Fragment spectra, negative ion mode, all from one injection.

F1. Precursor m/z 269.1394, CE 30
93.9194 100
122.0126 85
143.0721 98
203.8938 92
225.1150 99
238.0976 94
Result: Ion formula probably C14H21O5-. This scan alone may not settle the call. The spectrum may be mixed. Eluted at 334 s.

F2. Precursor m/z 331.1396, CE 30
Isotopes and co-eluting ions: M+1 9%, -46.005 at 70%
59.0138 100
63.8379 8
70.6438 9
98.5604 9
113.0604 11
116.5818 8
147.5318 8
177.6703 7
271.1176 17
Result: Composition C15H23O8-; not identified further. Eluted at 355 s.
Fragment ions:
  59.0138 C2H3O2-
  113.0604 C6H9O2-

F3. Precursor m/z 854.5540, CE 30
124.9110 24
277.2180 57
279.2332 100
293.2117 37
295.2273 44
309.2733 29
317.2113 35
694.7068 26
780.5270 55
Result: Probably PC 36:5;O, C44H78NO9P, as [M+CH3COO]-. Eluted at 330 s.
Fragment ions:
  277.2180 C18H29O2-
  279.2332 C18H31O2-
  293.2117 C18H29O3-
  295.2273 C18H31O3-
  317.2113 C20H29O3-

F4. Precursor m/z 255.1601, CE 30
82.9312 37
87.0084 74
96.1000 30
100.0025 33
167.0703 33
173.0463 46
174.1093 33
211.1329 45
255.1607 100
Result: Composition C14H23O4-; not identified further. Another ion of the same compound would help confirm this. The spectrum may be mixed. Eluted at 351 s.

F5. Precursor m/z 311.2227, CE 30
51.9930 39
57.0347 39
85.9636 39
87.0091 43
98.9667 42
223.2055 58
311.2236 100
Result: Composition C18H31O4-; not identified further. This scan alone may not settle the call. The spectrum may be mixed. Eluted at 342 s.

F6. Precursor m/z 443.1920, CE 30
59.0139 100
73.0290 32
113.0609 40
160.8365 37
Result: Ion formula probably C21H31O10-. The spectrum may be mixed. Eluted at 333 s.
Fragment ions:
  59.0139 C2H3O2-
  73.0290 C3H5O2-
  113.0609 C6H9O2-

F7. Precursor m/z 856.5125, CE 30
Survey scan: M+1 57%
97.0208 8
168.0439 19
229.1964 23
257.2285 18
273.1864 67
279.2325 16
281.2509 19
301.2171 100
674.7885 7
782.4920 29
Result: Probably PC 38:10, C46H72NO8P, as [M+CH3COO]-. Eluted at 330 s.
Fragment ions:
  168.0439 C4H11NO4P-
  229.1964 C17H25-
  273.1864 C18H25O2-
  279.2325 C18H31O2-
  301.2171 C20H29O2-

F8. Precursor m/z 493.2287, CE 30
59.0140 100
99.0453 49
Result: Composition C22H37O12-; not identified further. Another ion of the same compound would help confirm this. The spectrum may be mixed. Eluted at 329 s.
Fragment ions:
  59.0140 C2H3O2-
  99.0453 C5H7O2-

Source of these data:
Organism: Caenorhabditis elegans
Instrument: Thermo Orbitrap ID-X Tribrid
Preparation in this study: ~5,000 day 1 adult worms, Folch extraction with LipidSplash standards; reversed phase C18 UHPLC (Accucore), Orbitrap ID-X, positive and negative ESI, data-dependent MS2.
Medium: NGM plates with OP50, 51 mM NaCl
Genotype: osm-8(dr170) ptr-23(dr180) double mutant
Method: negative mode lipidomics, C18
Material: whole worms (day 1 adults)
Time: day 1 adult
Project: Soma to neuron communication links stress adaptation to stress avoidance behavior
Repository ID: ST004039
